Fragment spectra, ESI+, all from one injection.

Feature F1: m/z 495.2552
strong (>30%): 127.087 [C6H11N2O+] 155.082 [C7H11N2O2+] 244.129 [C10H18N3O4+] 341.180
medium (5-30%): 116.068 135.054 145.057 155.103 156.082 167.116 186.977 195.113 [C10H15N2O2+] 209.984 211.010 224.138 226.116 [C5H16N5O5+] 252.135 [C12H18N3O3+] 252.188 297.140 [C9H21N4O7+ loss of C13H14N2] 299.988 301.151 342.187 349.192 366.220 397.229 [C20H33N2O6+ loss of C2H2N4O] 427.821 445.825 495.254 [C22H35N6O7+ (precursor)]
Assignment: Ion formula probably C22H35N6O7+. (p = 0.59). RT = 25 s.
Structure candidates for C22H34N6O7 [M+H]+, most likely first: 0.09 NC(=O)CCC(NC(=O)C1CCCN1C(=O)CNC(=O)C1CCCN1)C(=O)N1CCCC1C(=O)O (in silico); 0.07 CC(NC(=O)C1CCCN1C(=O)CNC(=O)C1CCCN1)C(=O)NCC(=O)N1CCCC1C(=O)O; 0.84 none of these

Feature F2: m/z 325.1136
strong (>30%): 85.029 [C4H5O2+] 97.028 [C5H5O2+] 109.029 [C6H5O2+] 121.028 [C7H5O2+] 123.046 [C7H7O2+] 127.038 [C6H7O3+ loss of C6H14O7] 145.017 145.050 [C6H9O4+ loss of C6H12O6] 150.055 154.053 158.974 163.026 167.033 [C8H7O4+ loss of C4H14O6] 168.064 196.931
medium (5-30%): 115.041 [C5H7O3+] 116.961 120.043 124.038 125.024 [C6H5O3+] 136.930 138.056 166.051 179.033 [C9H7O4+ loss of C3H14O6] 196.063 197.044 [C9H9O5+ loss of C3H12O5] 214.071 274.088
Assignment: Ion formula probably C12H21O10+. (p = 0.68). RT = 20 s

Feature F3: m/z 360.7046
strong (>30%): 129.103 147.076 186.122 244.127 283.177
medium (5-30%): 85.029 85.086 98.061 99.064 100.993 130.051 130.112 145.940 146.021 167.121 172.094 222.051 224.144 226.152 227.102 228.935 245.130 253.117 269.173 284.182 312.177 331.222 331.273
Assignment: By mass alone: 85.029 C4H5O2+. RT = 26 s

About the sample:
MS platform: maXis
Method: C18 reversed phase, positive mode, LC-MS/MS, maXis Impact
Run type: blank
Data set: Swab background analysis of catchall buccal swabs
Keywords: Swab background
Accession: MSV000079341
